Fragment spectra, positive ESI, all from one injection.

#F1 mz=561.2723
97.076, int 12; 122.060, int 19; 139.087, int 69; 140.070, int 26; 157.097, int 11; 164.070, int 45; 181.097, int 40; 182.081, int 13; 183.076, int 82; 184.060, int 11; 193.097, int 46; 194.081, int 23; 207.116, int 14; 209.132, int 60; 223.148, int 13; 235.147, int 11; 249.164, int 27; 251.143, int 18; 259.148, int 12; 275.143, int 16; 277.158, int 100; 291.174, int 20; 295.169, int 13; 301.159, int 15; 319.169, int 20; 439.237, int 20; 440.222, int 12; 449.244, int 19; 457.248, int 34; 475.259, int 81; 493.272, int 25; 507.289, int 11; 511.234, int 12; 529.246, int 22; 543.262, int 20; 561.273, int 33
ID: C30H42ClN2O6+; most likely C30H41ClN2O6 as [M+H]+. No structure assigned. This ion alone may not settle the call. (p = 0.84). Elutes at 387 s.

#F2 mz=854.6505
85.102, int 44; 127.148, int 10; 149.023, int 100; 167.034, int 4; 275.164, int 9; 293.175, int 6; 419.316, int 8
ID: C52H88NO8+; most likely C26H42O4 as [2M+NH4]+. No structure assigned. Class: Benzene and substituted derivatives. This ion alone may not settle the call. (p = 0.77). Elutes at 401 s.

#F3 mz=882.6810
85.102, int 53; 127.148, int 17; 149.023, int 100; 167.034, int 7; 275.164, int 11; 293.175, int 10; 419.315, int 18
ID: By mass alone: 127.148 C9H19+, 85.102 C6H13+. Elutes at 394 s.

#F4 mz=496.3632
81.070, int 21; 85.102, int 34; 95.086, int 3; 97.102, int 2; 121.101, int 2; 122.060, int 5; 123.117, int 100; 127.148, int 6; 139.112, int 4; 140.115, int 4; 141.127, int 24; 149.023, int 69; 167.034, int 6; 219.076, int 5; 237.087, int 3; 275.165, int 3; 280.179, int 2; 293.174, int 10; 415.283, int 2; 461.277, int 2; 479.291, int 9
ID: Ion formula probably C28H50NO6+. A better scan would help confirm this. (p = 0.69). Elutes at 415 s.

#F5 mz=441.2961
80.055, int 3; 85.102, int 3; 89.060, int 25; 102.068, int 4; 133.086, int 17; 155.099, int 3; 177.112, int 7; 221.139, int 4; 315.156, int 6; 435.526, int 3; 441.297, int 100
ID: Ion formula probably C26H42NaO4+. This ion alone may not settle the call. (p = 0.69). Elutes at 414 s.

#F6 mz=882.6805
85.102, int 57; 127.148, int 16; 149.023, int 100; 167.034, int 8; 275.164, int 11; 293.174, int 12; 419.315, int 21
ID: By mass alone: 127.148 C9H19+, 85.102 C6H13+. Elutes at 389 s.

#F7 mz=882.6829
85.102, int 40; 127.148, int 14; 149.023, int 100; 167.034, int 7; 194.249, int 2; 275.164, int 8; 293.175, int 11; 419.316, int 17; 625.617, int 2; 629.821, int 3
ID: By mass alone: 127.148 C9H19+, 85.102 C6H13+. Elutes at 414 s.

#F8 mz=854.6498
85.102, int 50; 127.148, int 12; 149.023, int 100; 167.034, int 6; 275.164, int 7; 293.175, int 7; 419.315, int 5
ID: C52H88NO8+; most likely C26H42O4 as [2M+NH4]+. No structure assigned. This ion alone may not settle the call. (p = 0.74). Elutes at 389 s.

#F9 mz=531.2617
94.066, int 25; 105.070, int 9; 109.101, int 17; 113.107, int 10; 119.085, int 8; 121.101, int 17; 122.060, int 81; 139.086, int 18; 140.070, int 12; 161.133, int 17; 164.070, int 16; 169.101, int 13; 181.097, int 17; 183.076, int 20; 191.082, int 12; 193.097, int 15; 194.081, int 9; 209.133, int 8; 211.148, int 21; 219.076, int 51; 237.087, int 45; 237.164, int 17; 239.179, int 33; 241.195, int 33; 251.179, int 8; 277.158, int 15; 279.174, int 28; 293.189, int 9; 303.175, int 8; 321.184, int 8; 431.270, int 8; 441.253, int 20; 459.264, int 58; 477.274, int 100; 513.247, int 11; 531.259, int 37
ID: Ion formula probably C29H40ClN2O5+. Class: Prenol lipids. (p = 0.59). Elutes at 389 s.
Structure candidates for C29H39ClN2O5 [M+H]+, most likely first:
- Capsimycin D, CCC1C(C)CC2C3CC4C=CC(O)=C5C(=O)NC(CCCNC(=O)C=CCC4C3C(O)C(Cl)C12)C5=O: 0.37
- Pactamide F, CCC1CC2CC3C4CC=CC(=O)NCCCC5NC(=O)C(=C(O)C=CC4CCC3C2C1(O)CCl)C5=O: 0.14
- none of these: 0.49

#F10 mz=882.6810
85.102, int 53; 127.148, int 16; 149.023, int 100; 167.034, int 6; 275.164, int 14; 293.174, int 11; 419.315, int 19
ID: By mass alone: 127.148 C9H19+, 85.102 C6H13+. Elutes at 400 s.

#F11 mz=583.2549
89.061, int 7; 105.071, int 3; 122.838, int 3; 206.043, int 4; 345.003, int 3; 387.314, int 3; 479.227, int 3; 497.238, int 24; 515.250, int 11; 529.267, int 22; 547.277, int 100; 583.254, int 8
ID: Fragments: 547.277 C30H40N2NaO6+, 206.043 C8H9NNaO4+. C30H41ClN2NaO6+; most likely C30H41ClN2O6 as [M+Na]+. No structure assigned. Class: Prenol lipids. (p = 0.90). Elutes at 389 s.
Structure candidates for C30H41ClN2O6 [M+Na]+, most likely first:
- COC(C)C1C(C)CC2C3CC4C=CC(O)=C5C(=O)NC(CCCNC(=O)C=CCC4C3C(O)C(Cl)C21)C5=O (in silico): 0.14
- none of these: 0.86

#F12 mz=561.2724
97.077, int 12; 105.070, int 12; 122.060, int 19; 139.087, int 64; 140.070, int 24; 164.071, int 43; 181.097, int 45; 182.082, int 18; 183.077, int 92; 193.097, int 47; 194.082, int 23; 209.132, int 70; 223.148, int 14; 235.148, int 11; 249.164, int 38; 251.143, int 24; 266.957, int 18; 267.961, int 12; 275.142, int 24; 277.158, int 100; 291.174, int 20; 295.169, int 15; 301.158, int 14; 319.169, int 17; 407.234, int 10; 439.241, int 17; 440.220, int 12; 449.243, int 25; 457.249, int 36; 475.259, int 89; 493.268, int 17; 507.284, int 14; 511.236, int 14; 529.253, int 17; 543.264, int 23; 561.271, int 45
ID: Formula candidates: C29H42N2O7P+ (100% of fragment height). Losses from the precursor: H2O to 543.264. By mass alone: 140.070 C7H10NO2+, 139.087 C7H11N2O+, 122.060 C7H8NO+, 105.070 C8H9+, 97.077 C5H9N2+. Elutes at 398 s.

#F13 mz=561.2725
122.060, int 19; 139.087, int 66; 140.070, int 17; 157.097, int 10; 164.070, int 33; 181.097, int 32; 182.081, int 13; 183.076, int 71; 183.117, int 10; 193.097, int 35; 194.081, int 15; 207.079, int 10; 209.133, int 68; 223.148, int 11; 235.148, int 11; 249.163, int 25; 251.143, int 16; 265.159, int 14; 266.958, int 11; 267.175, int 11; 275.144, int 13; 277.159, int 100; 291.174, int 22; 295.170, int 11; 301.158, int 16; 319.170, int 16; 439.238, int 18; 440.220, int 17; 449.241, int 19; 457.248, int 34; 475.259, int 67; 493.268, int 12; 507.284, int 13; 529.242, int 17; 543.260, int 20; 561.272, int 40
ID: By mass alone: 157.097 C7H13N2O2+, 140.070 C7H10NO2+, 139.087 C7H11N2O+, 122.060 C7H8NO+. Elutes at 404 s.

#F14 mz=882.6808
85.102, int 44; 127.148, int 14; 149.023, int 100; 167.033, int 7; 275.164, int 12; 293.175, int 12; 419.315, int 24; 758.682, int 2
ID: By mass alone: 127.148 C9H19+, 85.102 C6H13+. Elutes at 412 s.

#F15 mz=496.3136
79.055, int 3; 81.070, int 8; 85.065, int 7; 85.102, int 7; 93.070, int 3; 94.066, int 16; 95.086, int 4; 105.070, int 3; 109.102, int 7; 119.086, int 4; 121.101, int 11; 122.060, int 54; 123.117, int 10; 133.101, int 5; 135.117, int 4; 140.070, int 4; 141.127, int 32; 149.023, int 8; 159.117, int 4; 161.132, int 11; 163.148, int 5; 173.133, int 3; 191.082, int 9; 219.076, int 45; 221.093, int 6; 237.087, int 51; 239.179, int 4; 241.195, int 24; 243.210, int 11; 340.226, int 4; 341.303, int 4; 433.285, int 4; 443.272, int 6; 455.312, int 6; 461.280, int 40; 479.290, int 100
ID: Formula candidates: C27H43N3NaO4+ (97% of fragment height). By mass alone: 161.132 C12H17+, 141.127 C9H17O+, 122.060 C7H8NO+, 121.101 C9H13+, 94.066 C6H8N+. Elutes at 410 s.

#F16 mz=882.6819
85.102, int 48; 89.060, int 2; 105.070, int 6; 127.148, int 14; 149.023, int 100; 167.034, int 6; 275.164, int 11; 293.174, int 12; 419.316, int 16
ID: By mass alone: 127.148 C9H19+, 105.070 C8H9+, 85.102 C6H13+. Elutes at 406 s.

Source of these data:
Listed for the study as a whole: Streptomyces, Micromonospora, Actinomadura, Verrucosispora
Instrument: Q Exactive
Method: Q Exactive, C18, positive mode
Medium: medium A1
Extract: ethyl acetate
Material: bacterial culture crude extract
Time: 7 days
Strain: PTE-067
Data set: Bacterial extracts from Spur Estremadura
